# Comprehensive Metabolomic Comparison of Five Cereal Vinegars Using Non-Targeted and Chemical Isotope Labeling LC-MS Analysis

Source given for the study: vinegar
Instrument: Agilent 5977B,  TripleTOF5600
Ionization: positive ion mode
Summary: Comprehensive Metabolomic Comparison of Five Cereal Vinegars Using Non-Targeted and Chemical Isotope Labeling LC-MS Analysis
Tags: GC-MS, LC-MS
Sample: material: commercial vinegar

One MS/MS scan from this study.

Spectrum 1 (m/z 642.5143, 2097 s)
m_z = 97.1061 | height = 56
m_z = 133.0870 | height = 163 | label = C6H13O3+
m_z = 625.4844 | height = 70
m_z = 642.5184 | height = 1000 | label = precursor
[M+NH4]+ of C33H68O10; a weak lead is CCCCCCCCCCCCCCCOCCOCCOCCOCCOCCOCCOCCOCCOCCO or something close to it. (p = 0.51).
Candidates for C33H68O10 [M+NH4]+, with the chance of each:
CCCCCCCCCCCCCCCOCCOCCOCCOCCOCCOCCOCCOCCOCCO 0.28
other 0.72
